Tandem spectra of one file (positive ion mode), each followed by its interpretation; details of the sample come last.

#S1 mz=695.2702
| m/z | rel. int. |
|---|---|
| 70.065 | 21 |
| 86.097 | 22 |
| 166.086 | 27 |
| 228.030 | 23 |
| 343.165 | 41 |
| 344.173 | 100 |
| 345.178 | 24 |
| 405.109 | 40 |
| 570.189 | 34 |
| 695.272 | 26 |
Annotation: By mass alone: 86.097 C5H12N+, 70.065 C4H8N+. Possible markers: 86.097 (leucine or isoleucine immonium), 70.065 (proline immonium). Retention time: 2.8 min.

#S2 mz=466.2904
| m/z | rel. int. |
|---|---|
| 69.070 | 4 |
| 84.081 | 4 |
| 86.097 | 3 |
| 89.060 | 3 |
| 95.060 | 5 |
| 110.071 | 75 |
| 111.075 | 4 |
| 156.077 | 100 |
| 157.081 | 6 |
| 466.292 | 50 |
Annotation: Ion formula probably C24H40N3O6+. Retention time: 2.8 min.

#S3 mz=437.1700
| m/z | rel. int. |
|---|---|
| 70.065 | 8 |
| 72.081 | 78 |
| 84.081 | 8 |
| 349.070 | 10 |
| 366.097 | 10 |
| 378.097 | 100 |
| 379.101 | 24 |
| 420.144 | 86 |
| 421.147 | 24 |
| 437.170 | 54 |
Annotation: Neutral losses: NH3 to 420.144, C3H9N to 378.097. Ion formula probably C24H25N2O6+. Retention time: 2.8 min.

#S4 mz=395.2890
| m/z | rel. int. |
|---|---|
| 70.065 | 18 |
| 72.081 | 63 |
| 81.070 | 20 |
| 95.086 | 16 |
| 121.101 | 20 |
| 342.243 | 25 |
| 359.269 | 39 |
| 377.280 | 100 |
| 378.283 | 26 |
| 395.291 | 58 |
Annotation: Neutral losses: H2O to 377.280, 2 H2O to 359.269. C22H39N2O4+; most likely C22H38N2O4 as [M+H]+. No structure assigned. Retention time: 2.8 min.

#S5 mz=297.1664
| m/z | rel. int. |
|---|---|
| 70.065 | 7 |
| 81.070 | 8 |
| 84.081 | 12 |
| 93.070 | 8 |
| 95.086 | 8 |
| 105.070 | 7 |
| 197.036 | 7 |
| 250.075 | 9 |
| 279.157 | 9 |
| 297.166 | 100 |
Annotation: Neutral losses: H2O to 279.157. By mass alone: 95.086 C7H11+, 84.081 C5H10N+, 81.070 C6H9+. Possible markers: 84.081 (lysine or pipecolate immonium). Retention time: 2.8 min.

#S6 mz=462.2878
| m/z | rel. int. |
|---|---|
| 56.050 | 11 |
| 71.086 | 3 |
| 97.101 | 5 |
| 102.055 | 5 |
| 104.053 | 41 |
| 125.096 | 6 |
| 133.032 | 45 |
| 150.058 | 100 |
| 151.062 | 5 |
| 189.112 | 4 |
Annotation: Ion formula probably C23H44NO6S+. Retention time: 2.9 min.

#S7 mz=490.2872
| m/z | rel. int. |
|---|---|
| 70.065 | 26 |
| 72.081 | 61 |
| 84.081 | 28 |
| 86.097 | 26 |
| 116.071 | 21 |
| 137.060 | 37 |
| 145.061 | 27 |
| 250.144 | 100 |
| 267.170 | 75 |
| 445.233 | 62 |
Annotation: Ion formula probably C26H40N3O6+. Retention time: 2.8 min.

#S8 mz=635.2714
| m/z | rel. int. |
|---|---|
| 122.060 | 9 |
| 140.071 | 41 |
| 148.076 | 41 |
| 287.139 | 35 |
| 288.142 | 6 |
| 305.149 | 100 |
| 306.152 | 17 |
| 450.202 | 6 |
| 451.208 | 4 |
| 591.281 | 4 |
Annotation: C33H39N4O9+; most likely C33H38N4O9 as [M+H]+. No structure assigned. This scan alone may not settle the call. Retention time: 2.8 min.

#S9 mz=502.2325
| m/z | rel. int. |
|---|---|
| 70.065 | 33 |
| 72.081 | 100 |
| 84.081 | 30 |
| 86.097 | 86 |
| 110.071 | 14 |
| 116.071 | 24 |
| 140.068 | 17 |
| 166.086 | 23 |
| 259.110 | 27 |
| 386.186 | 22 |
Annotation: By mass alone: 86.097 C5H12N+, 72.081 C4H10N+, 70.065 C4H8N+. Possible markers: 86.097 (leucine or isoleucine immonium), 70.065 (proline immonium). Retention time: 2.8 min.

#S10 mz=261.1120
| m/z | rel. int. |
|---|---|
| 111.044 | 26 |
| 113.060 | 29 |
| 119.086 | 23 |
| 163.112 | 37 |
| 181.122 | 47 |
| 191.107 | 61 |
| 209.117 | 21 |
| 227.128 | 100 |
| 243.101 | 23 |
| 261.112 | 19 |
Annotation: Neutral losses: H2O to 243.101. C15H17O4+; most likely C15H16O4 as [M+H]+. No structure assigned. Retention time: 2.9 min.

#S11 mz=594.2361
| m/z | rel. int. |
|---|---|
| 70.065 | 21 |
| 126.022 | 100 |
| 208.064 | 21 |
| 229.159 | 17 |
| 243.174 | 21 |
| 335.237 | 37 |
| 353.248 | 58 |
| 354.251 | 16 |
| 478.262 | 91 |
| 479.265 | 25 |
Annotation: C26H44NO10S2+; most likely C26H43NO10S2 as [M+H]+. No structure assigned. Retention time: 2.9 min.
Chance of each structure for C26H43NO10S2 [M+H]+: 0.08 CC(CCC(=O)NCCS(=O)(=O)O)C1CCC2C3C(OS(=O)(=O)O)CC4CC(=O)CCC4(C)C3CC(O)C12C (in silico) | 0.07 CC(CCC(=O)NCCS(=O)(=O)O)C1CCC2C3C(O)C=C4CC(OS(=O)(=O)O)CCC4(C)C3CC(O)C12C | 0.06 CC(CCC(=O)NCCS(=O)(=O)O)C1CCC2C3C(O)CC4CC(=O)CCC4(C)C3CC(OS(=O)(=O)O)C12C (in silico) | 0.79 none of these

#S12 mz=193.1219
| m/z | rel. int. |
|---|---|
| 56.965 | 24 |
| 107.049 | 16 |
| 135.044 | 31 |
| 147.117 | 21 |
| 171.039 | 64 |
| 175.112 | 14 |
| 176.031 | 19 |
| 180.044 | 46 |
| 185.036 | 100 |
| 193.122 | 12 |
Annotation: Neutral losses: H2O to 175.112, CH2O2 to 147.117. Ion formula C12H17O2+; adduct and structure open. This scan alone may not settle the call. Some main peaks are unassigned, so the spectrum may be mixed. Retention time: 2.8 min.

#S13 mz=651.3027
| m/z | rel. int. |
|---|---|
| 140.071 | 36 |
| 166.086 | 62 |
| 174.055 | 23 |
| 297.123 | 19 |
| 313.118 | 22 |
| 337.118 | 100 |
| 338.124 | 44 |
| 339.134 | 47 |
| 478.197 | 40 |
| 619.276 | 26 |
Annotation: Neutral losses: CH4O to 619.276. C34H43N4O9+; most likely C34H42N4O9 as [M+H]+. No structure assigned. Retention time: 2.8 min.

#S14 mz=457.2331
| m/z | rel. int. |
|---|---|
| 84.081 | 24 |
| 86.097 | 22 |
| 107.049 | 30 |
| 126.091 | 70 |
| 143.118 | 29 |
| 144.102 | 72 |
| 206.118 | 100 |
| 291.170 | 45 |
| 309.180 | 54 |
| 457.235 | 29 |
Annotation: Ion formula probably C25H33N2O6+. Retention time: 2.8 min.
Chance of each structure for C25H32N2O6 [M+H]+: 0.12 O=C(O)CCCN(CCCNC(=O)CCc1ccc(O)cc1)C(=O)CCc1ccc(O)cc1 (in silico) | 0.88 none of these

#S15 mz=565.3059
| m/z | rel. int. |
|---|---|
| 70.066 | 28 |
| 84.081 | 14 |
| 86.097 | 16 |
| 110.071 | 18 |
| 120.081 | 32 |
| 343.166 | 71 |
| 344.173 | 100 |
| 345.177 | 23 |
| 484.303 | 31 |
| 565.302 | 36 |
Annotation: By mass alone: 120.081 C8H10N+, 86.097 C5H12N+, 70.066 C4H8N+. Possible markers: 120.081 (phenylalanine immonium), 86.097 (leucine or isoleucine immonium), 70.066 (proline immonium). Retention time: 2.9 min.

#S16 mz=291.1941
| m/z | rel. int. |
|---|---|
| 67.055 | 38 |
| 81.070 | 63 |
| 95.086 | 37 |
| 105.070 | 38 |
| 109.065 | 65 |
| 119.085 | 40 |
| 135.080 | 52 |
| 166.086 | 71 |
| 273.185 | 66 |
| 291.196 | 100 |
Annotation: Neutral losses: H2O to 273.185. By mass alone: 135.080 C9H11O+, 109.065 C7H9O+, 81.070 C6H9+. Retention time: 2.9 min.

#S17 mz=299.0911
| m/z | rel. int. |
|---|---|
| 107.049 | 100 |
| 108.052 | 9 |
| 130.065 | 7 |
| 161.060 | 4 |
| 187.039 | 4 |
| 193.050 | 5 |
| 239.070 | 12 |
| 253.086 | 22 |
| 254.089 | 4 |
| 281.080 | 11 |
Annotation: Neutral losses: H2O to 281.080, CH2O2 to 253.086, C2H4O2 to 239.070. C17H15O5+; most likely C17H14O5 as [M+H]+. No structure assigned. Retention time: 2.9 min.
Chance of each structure for C17H14O5 [M+H]+: 0.50 O=C1C=C(c2ccc(O)cc2O)C(Cc2ccc(O)cc2)O1 | 0.04 Eutypoid D, O=C1OCC(Cc2ccc(O)cc2)=C1c1cc(O)cc(O)c1 | 0.04 O=C(O)C=C1c2ccc(O)cc2OC1Cc1ccc(O)cc1 | 0.42 none of these

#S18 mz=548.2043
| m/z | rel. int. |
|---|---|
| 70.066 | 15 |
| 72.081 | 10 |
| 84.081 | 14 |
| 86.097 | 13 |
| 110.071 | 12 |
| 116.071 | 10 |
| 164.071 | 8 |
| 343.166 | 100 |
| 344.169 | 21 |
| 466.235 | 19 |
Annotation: Ion formula probably C29H30N3O8+. This scan alone may not settle the call. Retention time: 2.8 min.
Chance of each structure for C29H29N3O8 [M+H]+: 0.11 CC(=O)NC1Cc2ccc(cc2)Oc2cc(ccc2O)CC(C(=O)O)N=C(O)C(Cc2ccc(O)cc2)N=C1O | 0.10 CC(=O)NC1Cc2cccc(c2)Oc2cc(ccc2O)CC(C(=O)O)NC(=O)C(Cc2ccc(O)cc2)NC1=O | 0.79 none of these

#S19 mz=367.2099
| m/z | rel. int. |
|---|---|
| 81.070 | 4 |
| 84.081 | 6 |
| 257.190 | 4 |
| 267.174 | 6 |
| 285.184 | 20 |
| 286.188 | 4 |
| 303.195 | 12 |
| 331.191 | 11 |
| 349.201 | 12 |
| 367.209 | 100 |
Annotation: Neutral losses: H2O to 349.201, CH2O2 + H2O to 303.195. By mass alone: 84.081 C5H10N+, 81.070 C6H9+. Possible markers: 84.081 (lysine or pipecolate immonium). Retention time: 2.9 min.

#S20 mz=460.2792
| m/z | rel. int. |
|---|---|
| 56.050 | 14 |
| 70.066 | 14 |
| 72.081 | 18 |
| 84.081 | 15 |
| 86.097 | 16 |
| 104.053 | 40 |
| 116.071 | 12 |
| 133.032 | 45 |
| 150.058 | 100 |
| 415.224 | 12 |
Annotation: By mass alone: 86.097 C5H12N+, 84.081 C5H10N+, 72.081 C4H10N+. Possible markers: 86.097 (leucine or isoleucine immonium), 84.081 (lysine or pipecolate immonium). Retention time: 2.8 min.

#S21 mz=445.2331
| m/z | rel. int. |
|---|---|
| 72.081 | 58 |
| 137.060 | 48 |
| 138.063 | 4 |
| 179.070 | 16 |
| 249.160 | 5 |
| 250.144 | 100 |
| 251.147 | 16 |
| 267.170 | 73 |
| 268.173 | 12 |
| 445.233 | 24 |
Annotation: [M+H]+ of C24H32N2O6; best candidate, uncertain: JBIR-94, COc1cc(CCC(=O)NCCCCNC(=O)CCc2ccc(O)c(OC)c2)ccc1O. Class: Phenols. Retention time: 2.8 min.
Chance of each structure for C24H32N2O6 [M+H]+: 0.70 JBIR-94, COc1cc(CCC(=O)NCCCCNC(=O)CCc2ccc(O)c(OC)c2)ccc1O | 0.30 none of these

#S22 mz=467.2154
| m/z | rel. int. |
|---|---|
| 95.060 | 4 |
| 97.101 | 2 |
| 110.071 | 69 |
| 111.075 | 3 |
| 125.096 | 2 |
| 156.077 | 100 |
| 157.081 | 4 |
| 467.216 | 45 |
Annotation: Ion formula C24H32N2NaO6+; adduct and structure open. Another ion of the same compound would help confirm this. Retention time: 2.8 min.

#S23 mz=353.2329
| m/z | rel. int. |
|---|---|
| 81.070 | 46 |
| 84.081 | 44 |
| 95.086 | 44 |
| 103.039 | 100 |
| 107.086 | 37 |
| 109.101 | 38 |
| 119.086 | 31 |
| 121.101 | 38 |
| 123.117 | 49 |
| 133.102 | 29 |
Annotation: By mass alone: 123.117 C9H15+, 103.039 C4H7O3+, 81.070 C6H9+. Retention time: 2.8 min.

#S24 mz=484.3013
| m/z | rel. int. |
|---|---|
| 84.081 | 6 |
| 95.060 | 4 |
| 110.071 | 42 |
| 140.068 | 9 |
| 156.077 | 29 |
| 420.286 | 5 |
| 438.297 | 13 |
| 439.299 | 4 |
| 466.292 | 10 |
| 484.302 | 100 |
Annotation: Neutral losses: H2O to 466.292, CH2O2 to 438.297, CH2O2 + H2O to 420.286. C24H42N3O7+; most likely C24H41N3O7 as [M+H]+. No structure assigned. This scan alone may not settle the call. Retention time: 2.9 min.

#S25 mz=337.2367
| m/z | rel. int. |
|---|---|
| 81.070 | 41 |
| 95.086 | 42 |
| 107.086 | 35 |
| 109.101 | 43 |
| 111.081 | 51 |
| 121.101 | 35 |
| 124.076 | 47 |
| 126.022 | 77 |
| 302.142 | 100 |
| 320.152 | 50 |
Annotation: By mass alone: 124.076 C7H10NO+, 111.081 C7H11O+, 109.101 C8H13+. Retention time: 2.9 min.

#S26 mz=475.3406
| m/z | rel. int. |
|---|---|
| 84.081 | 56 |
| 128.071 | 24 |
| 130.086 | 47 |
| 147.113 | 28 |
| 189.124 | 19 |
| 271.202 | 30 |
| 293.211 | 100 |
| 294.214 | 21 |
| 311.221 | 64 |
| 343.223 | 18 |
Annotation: By mass alone: 147.113 C6H15N2O2+, 130.086 C6H12NO2+, 84.081 C5H10N+. Possible markers: 84.081 (lysine or pipecolate immonium). Retention time: 2.8 min.

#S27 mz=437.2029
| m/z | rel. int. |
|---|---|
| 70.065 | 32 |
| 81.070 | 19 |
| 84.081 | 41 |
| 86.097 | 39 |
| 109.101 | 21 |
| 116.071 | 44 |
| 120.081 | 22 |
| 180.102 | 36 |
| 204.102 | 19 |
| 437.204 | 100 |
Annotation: Ion formula probably C23H30N2NaO5+. Another ion of the same compound would help confirm this. Retention time: 2.8 min.

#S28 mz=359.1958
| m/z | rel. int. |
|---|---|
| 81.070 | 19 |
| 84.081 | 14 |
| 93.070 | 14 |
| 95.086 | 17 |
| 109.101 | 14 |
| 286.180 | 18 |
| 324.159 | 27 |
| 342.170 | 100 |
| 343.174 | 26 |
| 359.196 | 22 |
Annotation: Neutral losses: NH3 to 342.170, H2O + NH3 to 324.159. C20H27N2O4+; most likely C20H26N2O4 as [M+H]+. No structure assigned. This scan alone may not settle the call. Retention time: 2.9 min.
Chance of each structure for C20H26N2O4 [M+H]+: 0.14 O=C(O)CCCCCCCC1NC(C(=O)O)Cc2c1[nH]c1ccccc21 (in silico) | 0.86 none of these

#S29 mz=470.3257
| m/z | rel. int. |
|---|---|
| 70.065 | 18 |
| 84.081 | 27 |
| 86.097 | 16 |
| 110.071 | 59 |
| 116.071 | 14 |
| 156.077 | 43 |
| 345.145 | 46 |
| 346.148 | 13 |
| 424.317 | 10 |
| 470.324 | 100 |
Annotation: By mass alone: 86.097 C5H12N+, 84.081 C5H10N+, 70.065 C4H8N+. Possible markers: 86.097 (leucine or isoleucine immonium), 84.081 (lysine or pipecolate immonium), 70.065 (proline immonium). Retention time: 2.8 min.

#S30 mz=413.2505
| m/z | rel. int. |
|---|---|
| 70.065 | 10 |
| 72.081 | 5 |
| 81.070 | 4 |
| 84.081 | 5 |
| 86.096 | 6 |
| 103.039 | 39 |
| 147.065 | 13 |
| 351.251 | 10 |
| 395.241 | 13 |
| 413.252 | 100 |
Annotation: Neutral losses: H2O to 395.241. By mass alone: 103.039 C4H7O3+, 86.096 C5H12N+, 70.065 C4H8N+. Possible markers: 86.096 (leucine or isoleucine immonium), 70.065 (proline immonium). Retention time: 2.9 min.

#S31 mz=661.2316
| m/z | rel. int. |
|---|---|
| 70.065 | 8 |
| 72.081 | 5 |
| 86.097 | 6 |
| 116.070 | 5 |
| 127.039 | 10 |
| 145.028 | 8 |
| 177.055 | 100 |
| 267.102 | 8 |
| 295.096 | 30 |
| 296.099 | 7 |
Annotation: Ion formula probably C36H37O12+. Another ion of the same compound would help confirm this. Retention time: 2.9 min.

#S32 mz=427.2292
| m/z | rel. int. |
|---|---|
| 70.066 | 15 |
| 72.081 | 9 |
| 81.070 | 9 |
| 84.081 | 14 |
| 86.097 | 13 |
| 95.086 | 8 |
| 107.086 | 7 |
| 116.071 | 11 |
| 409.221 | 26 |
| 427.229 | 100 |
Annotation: By mass alone: 86.097 C5H12N+, 84.081 C5H10N+, 70.066 C4H8N+. Possible markers: 86.097 (leucine or isoleucine immonium), 84.081 (lysine or pipecolate immonium), 70.066 (proline immonium). Retention time: 2.9 min.

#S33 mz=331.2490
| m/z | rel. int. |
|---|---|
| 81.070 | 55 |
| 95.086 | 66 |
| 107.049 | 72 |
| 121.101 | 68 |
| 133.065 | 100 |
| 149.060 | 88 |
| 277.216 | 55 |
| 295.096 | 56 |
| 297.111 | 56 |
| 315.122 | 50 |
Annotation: Ion formula probably C18H35O5+. Retention time: 3.0 min.

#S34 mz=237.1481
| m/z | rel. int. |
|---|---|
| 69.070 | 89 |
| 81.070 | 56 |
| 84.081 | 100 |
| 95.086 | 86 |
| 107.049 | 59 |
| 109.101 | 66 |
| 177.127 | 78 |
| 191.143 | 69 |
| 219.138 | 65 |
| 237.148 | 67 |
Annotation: Neutral losses: H2O to 219.138, CH2O2 to 191.143, C2H4O2 to 177.127. By mass alone: 95.086 C7H11+, 84.081 C5H10N+, 69.070 C5H9+. Possible markers: 84.081 (lysine or pipecolate immonium). Retention time: 3.0 min.

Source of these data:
Sample origin: Mus musculus
Acquired on: Q Exactive
Preparation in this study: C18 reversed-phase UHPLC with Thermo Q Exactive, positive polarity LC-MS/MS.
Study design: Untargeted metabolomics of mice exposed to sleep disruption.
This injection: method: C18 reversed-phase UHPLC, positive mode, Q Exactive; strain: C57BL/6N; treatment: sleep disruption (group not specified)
Dataset: ONR MouseStudy
Tags: Sleep disruption
MassIVE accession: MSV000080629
